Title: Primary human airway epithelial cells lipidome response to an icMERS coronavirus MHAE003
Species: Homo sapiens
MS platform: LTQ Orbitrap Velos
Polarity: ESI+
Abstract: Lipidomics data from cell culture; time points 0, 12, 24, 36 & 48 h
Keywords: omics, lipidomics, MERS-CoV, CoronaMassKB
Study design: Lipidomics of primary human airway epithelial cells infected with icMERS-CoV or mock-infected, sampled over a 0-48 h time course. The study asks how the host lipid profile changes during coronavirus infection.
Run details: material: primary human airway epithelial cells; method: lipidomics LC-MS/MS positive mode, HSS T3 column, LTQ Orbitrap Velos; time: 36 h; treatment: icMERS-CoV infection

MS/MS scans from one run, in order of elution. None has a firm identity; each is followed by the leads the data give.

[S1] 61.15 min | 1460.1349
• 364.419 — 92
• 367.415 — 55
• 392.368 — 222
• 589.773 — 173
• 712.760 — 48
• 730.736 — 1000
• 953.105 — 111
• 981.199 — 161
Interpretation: Tentative composition C82H161N2O14P2+. This ion alone may not settle the call. Some main peaks are unassigned, so the spectrum may be mixed.

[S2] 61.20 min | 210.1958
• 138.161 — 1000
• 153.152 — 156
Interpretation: Composition C12H24N3+; not identified further. A better scan would help confirm this. Some main peaks are unassigned, so the spectrum may be mixed.

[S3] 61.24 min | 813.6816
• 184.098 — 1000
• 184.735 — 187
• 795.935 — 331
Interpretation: Tentative composition C47H94N2O6P+. A better scan would help confirm this.

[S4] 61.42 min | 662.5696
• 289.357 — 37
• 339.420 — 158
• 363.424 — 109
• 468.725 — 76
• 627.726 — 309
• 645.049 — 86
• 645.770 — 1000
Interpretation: Composition C41H76NO5+; not identified further. A better scan would help confirm this. Some main peaks are unassigned, so the spectrum may be mixed.

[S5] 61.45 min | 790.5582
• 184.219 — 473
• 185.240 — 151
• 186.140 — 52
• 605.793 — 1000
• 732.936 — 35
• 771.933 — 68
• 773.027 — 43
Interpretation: Composition C42H81NO10P+; not identified further. A better scan would help confirm this. Some main peaks are unassigned, so the spectrum may be mixed.

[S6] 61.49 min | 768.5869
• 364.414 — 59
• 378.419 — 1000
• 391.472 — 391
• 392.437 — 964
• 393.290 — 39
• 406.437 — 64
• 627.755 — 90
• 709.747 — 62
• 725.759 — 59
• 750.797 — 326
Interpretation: Tentative composition C44H83NO7P+.

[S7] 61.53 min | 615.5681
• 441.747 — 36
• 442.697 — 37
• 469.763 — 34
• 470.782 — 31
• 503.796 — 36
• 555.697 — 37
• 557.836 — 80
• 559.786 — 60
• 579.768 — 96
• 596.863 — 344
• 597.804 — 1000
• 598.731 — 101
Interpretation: Reads as inorganic or metal-containing ion.

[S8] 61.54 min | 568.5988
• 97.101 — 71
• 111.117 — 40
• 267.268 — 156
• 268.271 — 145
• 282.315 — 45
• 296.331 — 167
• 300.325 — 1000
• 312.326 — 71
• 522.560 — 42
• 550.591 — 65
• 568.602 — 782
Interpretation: Ranked ion formulas (unconfirmed): C37H78NO2+ (82% of fragment height). If right, neutral C37H77NO2, [M+H]+. Under C37H78NO2+: fragment formulas: 550.591 C37H76NO+, 522.560 C35H72NO+, 312.326 C20H42NO+, 300.325 C19H42NO+, 296.331 C20H42N+, 282.315 C19H40N+, 267.268 C18H35O+, 97.101 C7H13+. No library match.

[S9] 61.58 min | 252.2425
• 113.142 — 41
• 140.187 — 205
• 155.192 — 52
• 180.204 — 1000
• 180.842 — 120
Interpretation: Composition C15H30N3+; not identified further. A better scan would help confirm this. Some main peaks are unassigned, so the spectrum may be mixed.

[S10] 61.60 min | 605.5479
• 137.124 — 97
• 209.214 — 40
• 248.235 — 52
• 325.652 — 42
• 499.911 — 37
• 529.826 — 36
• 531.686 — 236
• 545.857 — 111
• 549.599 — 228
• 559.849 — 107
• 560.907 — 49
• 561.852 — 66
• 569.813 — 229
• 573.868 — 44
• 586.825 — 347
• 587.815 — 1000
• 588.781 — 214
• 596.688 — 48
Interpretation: Composition C39H73O4+; not identified further. A better scan would help confirm this.

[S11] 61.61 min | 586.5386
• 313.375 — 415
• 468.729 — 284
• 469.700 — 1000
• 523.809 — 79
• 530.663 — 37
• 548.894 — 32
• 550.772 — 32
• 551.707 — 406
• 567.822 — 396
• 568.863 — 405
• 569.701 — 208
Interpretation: Tentative composition C35H72NO5+. A better scan would help confirm this. Some main peaks are unassigned, so the spectrum may be mixed.

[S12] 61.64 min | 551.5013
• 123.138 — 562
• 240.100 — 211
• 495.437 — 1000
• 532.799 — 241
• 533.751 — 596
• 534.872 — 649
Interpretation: Tentative composition C35H67O4+.

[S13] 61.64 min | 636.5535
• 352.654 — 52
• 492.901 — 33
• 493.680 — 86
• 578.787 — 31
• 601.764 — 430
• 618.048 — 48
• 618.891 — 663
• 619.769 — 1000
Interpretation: Tentative composition C39H74NO5+. A better scan would help confirm this.

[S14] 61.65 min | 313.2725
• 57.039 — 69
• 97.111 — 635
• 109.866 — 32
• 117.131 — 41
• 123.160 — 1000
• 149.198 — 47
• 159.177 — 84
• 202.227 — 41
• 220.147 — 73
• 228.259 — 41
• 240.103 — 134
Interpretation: Composition C19H37O3+; not identified further. A better scan would help confirm this. Some main peaks are unassigned, so the spectrum may be mixed.

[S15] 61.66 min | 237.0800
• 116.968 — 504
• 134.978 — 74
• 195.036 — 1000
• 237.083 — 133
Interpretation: Reads as calcium adduct ion (CaC8H21O3S+).

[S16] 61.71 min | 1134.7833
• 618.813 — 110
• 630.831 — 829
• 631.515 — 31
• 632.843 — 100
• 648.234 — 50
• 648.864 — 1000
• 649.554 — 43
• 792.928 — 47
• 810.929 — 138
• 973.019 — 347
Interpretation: Composition C60H112NO18+; not identified further. A better scan would help confirm this. Some main peaks are unassigned, so the spectrum may be mixed.

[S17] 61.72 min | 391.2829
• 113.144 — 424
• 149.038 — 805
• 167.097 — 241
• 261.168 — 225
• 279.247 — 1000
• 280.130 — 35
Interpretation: Tentative composition C24H39O4+. A better scan would help confirm this.

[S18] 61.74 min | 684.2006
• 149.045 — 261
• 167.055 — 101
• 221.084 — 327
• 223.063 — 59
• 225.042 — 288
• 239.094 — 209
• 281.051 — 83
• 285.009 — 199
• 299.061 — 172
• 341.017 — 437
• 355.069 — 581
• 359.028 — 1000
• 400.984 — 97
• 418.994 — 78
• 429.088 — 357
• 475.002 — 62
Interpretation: Reads as siloxane background ion.

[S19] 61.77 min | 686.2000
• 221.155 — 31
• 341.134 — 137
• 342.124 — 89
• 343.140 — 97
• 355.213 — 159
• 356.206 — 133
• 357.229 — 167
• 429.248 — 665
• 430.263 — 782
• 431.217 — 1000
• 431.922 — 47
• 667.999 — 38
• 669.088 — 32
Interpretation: Reads as siloxane background ion. A better scan would help confirm this.

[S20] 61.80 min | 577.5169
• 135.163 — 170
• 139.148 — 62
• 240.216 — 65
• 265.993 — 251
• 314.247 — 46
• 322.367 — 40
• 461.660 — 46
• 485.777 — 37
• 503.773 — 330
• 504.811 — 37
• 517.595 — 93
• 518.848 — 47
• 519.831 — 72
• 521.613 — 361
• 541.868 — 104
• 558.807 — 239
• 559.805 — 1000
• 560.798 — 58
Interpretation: Reads as inorganic or metal-containing ion.

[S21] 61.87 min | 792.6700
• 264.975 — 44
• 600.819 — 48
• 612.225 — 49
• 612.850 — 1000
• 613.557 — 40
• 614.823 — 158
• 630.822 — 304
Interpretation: Composition C48H90NO7+; not identified further. A better scan would help confirm this. Some main peaks are unassigned, so the spectrum may be mixed.

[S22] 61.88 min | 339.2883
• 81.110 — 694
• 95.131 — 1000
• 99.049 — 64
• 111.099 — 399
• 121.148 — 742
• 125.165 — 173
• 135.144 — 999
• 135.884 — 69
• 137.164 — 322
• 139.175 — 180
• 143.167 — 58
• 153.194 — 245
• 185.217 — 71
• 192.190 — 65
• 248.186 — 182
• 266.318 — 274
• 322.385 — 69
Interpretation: Composition C21H39O3+; not identified further. A better scan would help confirm this. Some main peaks are unassigned, so the spectrum may be mixed.

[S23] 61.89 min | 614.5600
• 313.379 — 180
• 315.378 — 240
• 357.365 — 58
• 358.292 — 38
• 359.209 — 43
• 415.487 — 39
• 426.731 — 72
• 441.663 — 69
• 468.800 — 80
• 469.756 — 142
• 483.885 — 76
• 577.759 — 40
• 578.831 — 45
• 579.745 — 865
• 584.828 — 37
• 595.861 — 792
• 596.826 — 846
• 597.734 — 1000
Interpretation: Reads as inorganic or metal-containing ion.

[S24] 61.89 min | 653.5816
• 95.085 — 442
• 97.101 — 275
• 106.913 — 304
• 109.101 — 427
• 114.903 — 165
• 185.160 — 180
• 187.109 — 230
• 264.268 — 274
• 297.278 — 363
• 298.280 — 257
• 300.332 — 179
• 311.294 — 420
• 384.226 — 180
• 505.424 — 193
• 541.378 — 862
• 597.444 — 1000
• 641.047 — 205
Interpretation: Fragments with one fitting formula: 109.101 C8H13+, 97.101 C7H13+, 95.085 C7H11+. No formula scored well. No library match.

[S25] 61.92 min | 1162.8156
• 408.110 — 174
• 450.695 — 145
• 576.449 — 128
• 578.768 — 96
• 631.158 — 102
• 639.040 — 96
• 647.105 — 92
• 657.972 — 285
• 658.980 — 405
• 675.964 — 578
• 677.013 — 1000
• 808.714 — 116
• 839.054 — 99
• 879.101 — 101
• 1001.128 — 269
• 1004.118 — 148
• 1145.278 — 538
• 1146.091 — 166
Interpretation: Tentative composition C62H116NO18+. This ion alone may not settle the call. Some main peaks are unassigned, so the spectrum may be mixed.
